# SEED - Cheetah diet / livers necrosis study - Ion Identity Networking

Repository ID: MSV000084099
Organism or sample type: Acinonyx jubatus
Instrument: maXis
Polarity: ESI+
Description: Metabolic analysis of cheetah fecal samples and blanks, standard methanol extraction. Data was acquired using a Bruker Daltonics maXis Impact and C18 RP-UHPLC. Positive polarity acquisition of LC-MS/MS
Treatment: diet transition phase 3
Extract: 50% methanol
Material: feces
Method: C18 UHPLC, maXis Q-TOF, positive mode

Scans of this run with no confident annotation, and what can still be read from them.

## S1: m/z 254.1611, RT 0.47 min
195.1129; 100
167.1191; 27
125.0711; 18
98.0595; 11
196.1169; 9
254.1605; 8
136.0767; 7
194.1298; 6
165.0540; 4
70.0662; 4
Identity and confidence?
Tentatively Verpacamide A, NC(N)=NCCCC1NC(=O)C2CCCN2C1=O or a related isomer (C11H19N5O2, [M+H]+). Likely class: Carboxylic acids and derivatives.
Candidates for C11H19N5O2 [M+H]+, with the chance of each: Verpacamide A, NC(N)=NCCCC1NC(=O)C2CCCN2C1=O (0.68) | something else (0.32)
Peak assignments: 254.1605: precursor | 195.1129: C10H15N2O2+ (loss of CH5N3) | 194.1298: C10H16N3O+ (loss of CH4N2O) | 125.0711: C6H9N2O+ (loss of C5H11N3O) | 98.0595: C5H8NO+ (loss of C6H12N4O)

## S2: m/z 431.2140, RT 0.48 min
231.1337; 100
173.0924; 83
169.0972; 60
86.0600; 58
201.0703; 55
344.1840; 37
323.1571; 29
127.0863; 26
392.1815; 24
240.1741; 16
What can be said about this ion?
Ion C18H31N4O8+, likely [M+H]+ of C18H30N4O8; structure open. This scan alone may not settle the call.
Candidates for C18H30N4O8 [M+H]+, with the chance of each: CC(C)C(NC(=O)C1CC(O)CN1C(=O)C1CC(O)CN1C(=O)C(N)CO)C(=O)O (in silico) (0.13) | something else (0.87)
Peak assignments: 323.1571: C11H23N4O7+ (loss of C7H8O) | 240.1741: C17H22N+ (loss of CH9N3O8) | 231.1337: C10H19N2O4+ | 201.0703: C16H9+ | 173.0924: C7H13N2O3+ | 169.0972: C8H13N2O2+ | 127.0863: C6H11N2O+ | 86.0600: C4H8NO+

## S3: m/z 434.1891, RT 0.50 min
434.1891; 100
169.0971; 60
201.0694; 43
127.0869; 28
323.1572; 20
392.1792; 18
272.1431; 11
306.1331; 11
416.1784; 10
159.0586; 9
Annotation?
Ion C17H32N5O4S2+, likely [M+H]+ of C17H31N5O4S2; structure open. Likely class: Carboxylic acids and derivatives.
Peak assignments: 434.1891: precursor | 416.1784: C17H30N5O3S2+ (loss of H2O) | 392.1792: C15H30N5O3S2+ (loss of C2H2O) | 323.1572: C12H27N4O2S2+ (loss of C5H5NO2) | 272.1431: C12H22N3O2S+ (loss of C5H10N2O2S) | 169.0971: C8H13N2O2+ | 159.0586: C6H11N2OS+ | 127.0869: C6H11N2O+

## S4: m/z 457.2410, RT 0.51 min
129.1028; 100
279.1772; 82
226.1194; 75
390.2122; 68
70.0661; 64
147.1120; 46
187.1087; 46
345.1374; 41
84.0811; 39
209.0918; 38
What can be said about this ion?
Best ion formula, uncertain: C19H33N6O7+. This ion alone may not settle the call.
Peak assignments: 390.2122: C16H30N4O7+• | 279.1772: C9H23N6O4+ (loss of C10H10O3) | 226.1194: C10H16N3O3+ | 209.0918: C10H13N2O3+ | 187.1087: C8H15N2O3+ | 147.1120: C6H15N2O2+ | 129.1028: C6H13N2O+ | 84.0811: C5H10N+ | 70.0661: C4H8N+

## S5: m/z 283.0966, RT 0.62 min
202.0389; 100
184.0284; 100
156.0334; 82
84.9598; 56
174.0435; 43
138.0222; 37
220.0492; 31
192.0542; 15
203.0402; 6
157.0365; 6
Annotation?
Reads as calcium adduct ion (CaC11H19N2O4+).

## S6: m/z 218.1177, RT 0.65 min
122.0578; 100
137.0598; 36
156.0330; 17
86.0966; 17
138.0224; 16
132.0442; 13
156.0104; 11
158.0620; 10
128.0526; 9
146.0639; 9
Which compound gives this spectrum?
Low-mass fragments fit 137.0598 C8H9O2+, 86.0966 C5H12N+. No confident formula. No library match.

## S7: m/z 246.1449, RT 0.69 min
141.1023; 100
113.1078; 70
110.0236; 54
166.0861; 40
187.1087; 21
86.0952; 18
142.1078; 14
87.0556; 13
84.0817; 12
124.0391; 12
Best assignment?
Tentatively Asn-Leu, CC(C)CC(NC(=O)C(N)CC(N)=O)C(=O)O or a related isomer (C10H19N3O4, [M+H]+). Likely class: Carboxylic acids and derivatives.
Candidates for C10H19N3O4 [M+H]+, with the chance of each: Asn-Leu, CC(C)CC(NC(=O)C(N)CC(N)=O)C(=O)O (0.64) | Asparaginyl-Isoleucine, CCC(C)C(NC(=O)C(N)CC(N)=O)C(=O)O (0.04) | something else (0.32)
Peak assignments: 187.1087: C8H15N2O3+ (loss of C2H5NO) | 166.0861: C9H12NO2+ (loss of CH8N2O2) | 141.1023: C7H13N2O+ (loss of C3H7NO3) | 124.0391: C6H6NO2+ (loss of C4H14N2O2) | 113.1078: C6H13N2+ (loss of C4H7NO4) | 110.0236: C5H4NO2+ (loss of C5H16N2O2) | 87.0556: C3H7N2O+ (loss of C7H13NO3) | 84.0817: C5H10N+ (loss of C5H10N2O4)

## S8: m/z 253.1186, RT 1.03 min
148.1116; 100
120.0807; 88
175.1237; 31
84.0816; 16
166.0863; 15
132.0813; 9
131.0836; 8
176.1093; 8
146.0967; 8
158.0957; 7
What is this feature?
Best ion formula, uncertain: C12H17N2O4+.
Peak assignments: 175.1237: C11H15N2+ (loss of CH2O4) | 166.0863: C9H12NO2+ (loss of C3H5NO2) | 158.0957: C11H12N+ (loss of CH5NO4) | 148.1116: C10H14N+ (loss of C2H3NO4) | 146.0967: C10H12N+ (loss of C2H5NO4) | 132.0813: C9H10N+ (loss of C3H7NO4) | 120.0807: C8H10N+ (loss of C4H7NO4) | 84.0816: C5H10N+ (loss of C7H7NO4)

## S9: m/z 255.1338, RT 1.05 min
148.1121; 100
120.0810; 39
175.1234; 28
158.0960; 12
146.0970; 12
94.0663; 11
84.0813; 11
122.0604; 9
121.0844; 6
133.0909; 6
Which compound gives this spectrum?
Ion C12H19N2O4+, likely [M+H]+ of C12H18N2O4; structure open.
Candidates for C12H18N2O4 [M+H]+, with the chance of each: pyrraline, NC(CCCCn1c(C=O)ccc1CO)C(=O)O (0.30) | something else (0.70)
Peak assignments: 175.1234: C11H15N2+ (loss of CH4O4) | 158.0960: C11H12N+ (loss of CH7NO4) | 148.1121: C10H14N+ (loss of C2H5NO4) | 146.0970: C10H12N+ (loss of C2H7NO4) | 122.0604: C7H8NO+ (loss of C5H11NO3) | 120.0810: C8H10N+ (loss of C4H9NO4) | 84.0813: C5H10N+ (loss of C7H9NO4)

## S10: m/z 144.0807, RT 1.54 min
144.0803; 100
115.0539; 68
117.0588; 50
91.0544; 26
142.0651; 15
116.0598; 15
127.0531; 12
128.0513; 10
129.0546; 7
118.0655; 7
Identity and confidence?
The ion is C10H10N+.

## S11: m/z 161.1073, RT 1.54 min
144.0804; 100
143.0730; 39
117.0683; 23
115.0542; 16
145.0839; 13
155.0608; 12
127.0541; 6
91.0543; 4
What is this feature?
[M+H]+ of C10H12N2, probably Tryptamine, NCCc1c[nH]c2ccccc12. Likely class: Indoles and derivatives.
Candidates for C10H12N2 [M+H]+, with the chance of each: Tryptamine, NCCc1c[nH]c2ccccc12 (0.83) | something else (0.17)
Peak assignments: 144.0804: C10H10N+ (loss of NH3) | 143.0730: C10H9N+• | 115.0542: C9H7+ (loss of CH6N2)

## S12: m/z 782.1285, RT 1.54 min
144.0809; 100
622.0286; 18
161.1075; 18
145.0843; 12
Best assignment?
Low-mass fragments fit 161.1075 C10H13N2+, 144.0809 C10H10N+. No confident formula. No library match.

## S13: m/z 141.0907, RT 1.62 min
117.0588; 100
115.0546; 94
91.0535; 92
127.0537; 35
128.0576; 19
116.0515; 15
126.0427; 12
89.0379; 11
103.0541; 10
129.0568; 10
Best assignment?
No confident formula. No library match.

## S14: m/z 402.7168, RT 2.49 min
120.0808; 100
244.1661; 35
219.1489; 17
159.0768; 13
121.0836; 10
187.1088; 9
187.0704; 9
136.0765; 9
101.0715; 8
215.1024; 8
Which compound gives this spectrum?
Low-mass fragments fit 159.0768 C6H11N2O3+, 120.0808 C8H10N+. No confident formula. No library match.

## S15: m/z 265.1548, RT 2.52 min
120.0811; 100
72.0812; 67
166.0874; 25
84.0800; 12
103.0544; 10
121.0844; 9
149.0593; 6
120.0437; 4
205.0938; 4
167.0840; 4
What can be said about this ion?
Ion C14H21N2O3+, likely [M+H]+ of C14H20N2O3; structure open. Likely class: Carboxylic acids and derivatives.
Candidates for C14H20N2O3 [M+H]+, with the chance of each: Valylphenylalanine, CC(C)C(N)C(=O)NC(Cc1ccccc1)C(=O)O (0.10) | something else (0.90)
Peak assignments: 149.0593: C9H9O2+ (loss of C5H12N2O) | 120.0811: C8H10N+ (loss of C6H11NO3) | 120.0437: C7H6NO+ (loss of C7H15NO2) | 103.0544: C8H7+ (loss of C6H14N2O3) | 84.0800: C5H10N+ (loss of C9H11NO3) | 72.0812: C4H10N+ (loss of C10H11NO3)

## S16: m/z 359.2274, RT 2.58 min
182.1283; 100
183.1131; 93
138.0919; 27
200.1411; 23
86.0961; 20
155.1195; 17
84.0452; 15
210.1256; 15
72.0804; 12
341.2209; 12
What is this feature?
Tentatively Gln-Val-Leu, CC(C)CC(NC(=O)C(NC(=O)C(N)CCC(N)=O)C(C)C)C(=O)O or a related isomer (C16H30N4O5, [M+H]+). Likely class: Carboxylic acids and derivatives.
Candidates for C16H30N4O5 [M+H]+, with the chance of each: Gln-Val-Leu, CC(C)CC(NC(=O)C(NC(=O)C(N)CCC(N)=O)C(C)C)C(=O)O (0.37) | Gln-Val-Ile, CCC(C)C(NC(=O)C(NC(=O)C(N)CCC(N)=O)C(C)C)C(=O)O (0.11) | something else (0.52)
Peak assignments: 210.1256: C12H18O3+• | 183.1131: C9H15N2O2+ (loss of C7H16N2O3) | 182.1283: C9H16N3O+ (loss of C7H15NO4) | 138.0919: C8H12NO+ | 86.0961: C5H12N+ | 84.0452: C4H6NO+ | 72.0804: C4H10N+

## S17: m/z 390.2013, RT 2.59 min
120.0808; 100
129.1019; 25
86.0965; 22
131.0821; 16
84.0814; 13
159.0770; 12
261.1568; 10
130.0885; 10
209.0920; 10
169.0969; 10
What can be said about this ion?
Low-mass fragments fit 169.0969 C8H13N2O2+, 159.0770 C6H11N2O3+, 129.1019 C6H13N2O+, 120.0808 C8H10N+, 86.0965 C5H12N+. No confident formula. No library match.

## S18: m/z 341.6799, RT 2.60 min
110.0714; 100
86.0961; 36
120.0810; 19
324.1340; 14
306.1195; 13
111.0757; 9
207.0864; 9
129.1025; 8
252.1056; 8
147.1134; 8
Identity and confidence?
Low-mass fragments fit 129.1025 C6H13N2O+, 120.0810 C8H10N+, 110.0714 C5H8N3+, 86.0961 C5H12N+. No confident formula. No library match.

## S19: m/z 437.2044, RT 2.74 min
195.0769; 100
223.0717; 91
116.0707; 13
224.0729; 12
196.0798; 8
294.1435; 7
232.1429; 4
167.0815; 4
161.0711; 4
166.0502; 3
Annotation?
Best ion formula, uncertain: C20H29N4O7+.
Peak assignments: 223.0717: C10H11N2O4+ | 195.0769: C9H11N2O3+ | 167.0815: C8H11N2O2+ | 116.0707: C5H10NO2+

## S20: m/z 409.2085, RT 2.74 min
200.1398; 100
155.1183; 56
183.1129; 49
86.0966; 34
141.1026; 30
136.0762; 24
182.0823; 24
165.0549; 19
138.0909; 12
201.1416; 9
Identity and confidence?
Tentatively Asn-Leu-Tyr, CC(C)CC(NC(=O)C(N)CC(N)=O)C(=O)NC(Cc1ccc(O)cc1)C(=O)O or a related isomer (C19H28N4O6, [M+H]+). Likely class: Polypeptides.
Candidates for C19H28N4O6 [M+H]+, with the chance of each: Asn-Leu-Tyr, CC(C)CC(NC(=O)C(N)CC(N)=O)C(=O)NC(Cc1ccc(O)cc1)C(=O)O (0.42) | Asn-Ile-Tyr, CCC(C)C(NC(=O)C(N)CC(N)=O)C(=O)NC(Cc1ccc(O)cc1)C(=O)O (0.10) | something else (0.48)
Peak assignments: 200.1398: C9H18N3O2+ | 183.1129: C9H15N2O2+ | 165.0549: C9H9O3+ | 155.1183: C8H15N2O+ | 141.1026: C7H13N2O+ | 138.0909: C8H12NO+ | 136.0762: C8H10NO+ | 86.0966: C5H12N+

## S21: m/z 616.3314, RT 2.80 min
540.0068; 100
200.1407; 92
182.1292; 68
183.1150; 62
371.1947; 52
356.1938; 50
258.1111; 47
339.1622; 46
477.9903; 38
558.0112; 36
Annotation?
Ion C26H46N7O10+, likely [M+H]+ of C26H45N7O10; structure open.
Candidates for C26H45N7O10 [M+H]+, with the chance of each: CC(C)CC(NC(=O)C(CCC(=O)O)NC(=O)C(CCC(N)=O)NC(=O)C(NC(=O)C(N)CCC(N)=O)C(C)C)C(=O)O (in silico) (0.14) | CCC(C)C(NC(=O)C(CCC(=O)O)NC(=O)C(CCC(N)=O)NC(=O)C(NC(=O)C(N)CCC(N)=O)C(C)C)C(=O)O (in silico) (0.04) | something else (0.82)
Peak assignments: 371.1947: C18H29NO7+• | 356.1938: C15H26N5O5+ | 339.1622: C10H23N6O7+ | 258.1111: C13H14N4O2+• | 182.1292: C9H16N3O+

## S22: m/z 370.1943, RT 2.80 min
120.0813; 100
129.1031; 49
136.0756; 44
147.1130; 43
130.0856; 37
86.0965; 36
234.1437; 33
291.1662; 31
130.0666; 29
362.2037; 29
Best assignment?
Low-mass fragments fit 147.1130 C6H15N2O2+, 136.0756 C8H10NO+, 120.0813 C8H10N+, 86.0965 C5H12N+. No confident formula. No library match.

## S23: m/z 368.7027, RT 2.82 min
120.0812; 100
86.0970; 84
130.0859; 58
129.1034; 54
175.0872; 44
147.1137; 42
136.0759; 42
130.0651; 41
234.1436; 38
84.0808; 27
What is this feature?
Low-mass fragments fit 136.0759 C8H10NO+, 130.0859 C6H12NO2+, 130.0651 C9H8N+, 120.0812 C8H10N+, 84.0808 C5H10N+. No confident formula. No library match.

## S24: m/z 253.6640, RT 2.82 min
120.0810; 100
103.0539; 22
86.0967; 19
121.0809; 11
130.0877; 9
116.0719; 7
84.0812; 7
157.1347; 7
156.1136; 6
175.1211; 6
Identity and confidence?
No confident formula. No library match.

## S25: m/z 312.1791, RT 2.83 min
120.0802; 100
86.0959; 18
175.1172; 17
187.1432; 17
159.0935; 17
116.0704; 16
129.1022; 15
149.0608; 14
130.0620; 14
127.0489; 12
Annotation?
Low-mass fragments fit 129.1022 C6H13N2O+, 116.0704 C5H10NO2+, 86.0959 C5H12N+. No confident formula. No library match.

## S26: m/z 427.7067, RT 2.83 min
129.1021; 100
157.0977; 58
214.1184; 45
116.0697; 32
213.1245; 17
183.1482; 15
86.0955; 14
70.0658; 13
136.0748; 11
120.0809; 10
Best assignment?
Low-mass fragments fit 157.0977 C7H13N2O2+, 129.1021 C6H13N2O+, 120.0809 C8H10N+. No confident formula. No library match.

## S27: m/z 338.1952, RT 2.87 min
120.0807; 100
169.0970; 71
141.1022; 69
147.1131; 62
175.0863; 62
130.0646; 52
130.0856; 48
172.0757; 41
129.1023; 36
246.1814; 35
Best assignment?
Low-mass fragments fit 147.1131 C6H15N2O2+, 141.1022 C7H13N2O+, 130.0646 C9H8N+, 129.1023 C6H13N2O+, 120.0807 C8H10N+. No confident formula. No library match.

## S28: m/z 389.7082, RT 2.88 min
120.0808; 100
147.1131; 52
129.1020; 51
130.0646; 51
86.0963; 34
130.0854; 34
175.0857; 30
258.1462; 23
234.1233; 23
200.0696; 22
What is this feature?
Low-mass fragments fit 147.1131 C6H15N2O2+, 129.1020 C6H13N2O+, 120.0808 C8H10N+, 86.0963 C5H12N+. No confident formula. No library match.

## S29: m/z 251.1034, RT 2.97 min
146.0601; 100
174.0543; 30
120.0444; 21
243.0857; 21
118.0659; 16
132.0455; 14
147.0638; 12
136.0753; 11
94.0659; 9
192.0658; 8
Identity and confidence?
[M+H]+ of C12H14N2O4, probably 2-acetamido-4-(2-aminophenyl)-4-oxobutanoic acid, CC(=O)NC(CC(=O)c1ccccc1N)C(=O)O. Likely class: Organooxygen compounds.
Candidates for C12H14N2O4 [M+H]+, with the chance of each: 2-acetamido-4-(2-aminophenyl)-4-oxobutanoic acid, CC(=O)NC(CC(=O)c1ccccc1N)C(=O)O (0.83) | something else (0.17)
Peak assignments: 192.0658: C10H10NO3+ (loss of C2H5NO) | 174.0543: C10H8NO2+ (loss of C2H7NO2) | 146.0601: C9H8NO+ (loss of C3H7NO3) | 136.0753: C8H10NO+ (loss of C4H5NO3) | 120.0444: C7H6NO+ (loss of C5H9NO3) | 118.0659: C8H8N+ (loss of C4H7NO4) | 94.0659: C6H8N+ (loss of C6H7NO4)

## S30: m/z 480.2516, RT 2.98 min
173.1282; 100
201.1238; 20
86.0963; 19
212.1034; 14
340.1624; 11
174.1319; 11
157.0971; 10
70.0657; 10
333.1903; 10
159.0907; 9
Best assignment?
Low-mass fragments fit 173.1282 C8H17N2O2+, 157.0971 C7H13N2O2+, 86.0963 C5H12N+. No confident formula. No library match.
